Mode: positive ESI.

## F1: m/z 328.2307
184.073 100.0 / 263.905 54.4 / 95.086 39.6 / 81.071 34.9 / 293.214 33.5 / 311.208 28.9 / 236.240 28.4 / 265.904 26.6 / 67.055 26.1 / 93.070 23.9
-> By mass alone: 95.086 C7H11+, 93.070 C7H9+, 81.071 C6H9+, 67.055 C5H7+. tR 4.4 min.

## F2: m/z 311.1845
209.117 100.0 C12H17O3+ / 237.112 89.3 C13H17O4+ (loss of C4H10O) / 255.122 17.1 C13H19O5+ (loss of C4H8) / 238.115 14.6 / 210.120 13.9 / 57.070 12.1 C4H9+ / 153.055 8.5 C8H9O3+ / 311.182 7.4 C17H27O5+ precursor / 293.175 7.1 C17H25O4+ (loss of H2O) / 181.050 4.8 C9H9O4+
-> Ion C17H27O5+, likely [M+H]+ of C17H26O5; structure open. Confidence 0.82. tR 4.4 min.

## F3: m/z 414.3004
76.039 100.0 C2H6NO2+ / 414.301 86.3 C26H40NO3+ precursor / 339.268 44.6 C24H35O+ (loss of C2H5NO2) / 215.179 35.3 C16H23+ / 107.085 33.8 C8H11+ / 81.070 32.7 C6H9+ / 161.134 28.6 / 135.118 27.9 / 321.262 27.7 / 119.087 23.4
-> Ion formula C26H40NO3+; adduct and structure open. Class: Steroids and steroid derivatives. A better scan would help confirm this. Confidence 0.97. tR 4.4 min.
Ranked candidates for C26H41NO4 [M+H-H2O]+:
CC(CCC(=O)NCC(=O)O)C1CCC2C3CC=C4CC(O)CCC4(C)C3CCC12C: 0.21
not listed: 0.79

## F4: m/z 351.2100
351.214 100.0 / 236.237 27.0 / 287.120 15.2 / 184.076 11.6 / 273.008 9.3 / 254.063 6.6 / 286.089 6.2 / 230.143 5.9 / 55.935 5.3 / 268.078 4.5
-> Reads as metal adduct ion. Confidence 0.56. tR 4.5 min.

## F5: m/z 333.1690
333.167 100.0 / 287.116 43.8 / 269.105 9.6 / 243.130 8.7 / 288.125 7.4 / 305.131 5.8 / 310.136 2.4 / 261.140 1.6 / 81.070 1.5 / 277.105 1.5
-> Ion formula probably C17H26NaO5+. This ion alone may not settle the call. tR 4.5 min.

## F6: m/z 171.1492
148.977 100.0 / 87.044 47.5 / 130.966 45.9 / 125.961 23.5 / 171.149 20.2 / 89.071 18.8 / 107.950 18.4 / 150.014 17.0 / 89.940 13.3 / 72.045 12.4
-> Ion formula probably C9H19N2O+. Much of the strong signal is not assigned to this ion. tR 4.5 min.

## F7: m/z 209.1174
209.117 100.0 C12H17O3+ precursor / 153.055 44.1 C8H9O3+ (loss of C4H8) / 84.960 38.3 / 139.039 25.7 C7H7O3+ (loss of C5H10) / 143.997 14.3 / 135.044 13.2 C8H7O2+ (loss of C4H10O) / 57.070 9.8 C4H9+ / 102.970 9.7 / 203.939 5.3 / 125.988 5.3
-> Ion formula probably C12H17O3+. Possibly formed in the source. Confidence 0.70. tR 4.5 min.

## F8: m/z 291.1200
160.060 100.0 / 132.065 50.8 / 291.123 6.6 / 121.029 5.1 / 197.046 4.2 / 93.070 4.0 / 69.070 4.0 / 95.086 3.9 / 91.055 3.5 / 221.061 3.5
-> Ion formula C14H20NaO5+; adduct and structure open. This ion alone may not settle the call. Much of the strong signal is not assigned to this ion. tR 4.5 min.

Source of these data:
Source: Homo sapiens
Instrument: Q Exactive
Preparation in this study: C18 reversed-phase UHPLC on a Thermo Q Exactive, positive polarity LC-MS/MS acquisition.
Method: C18 RP-UHPLC, positive mode, Q Exactive
Material: blood plasma
Dataset: ONR HumanStudy
Accession: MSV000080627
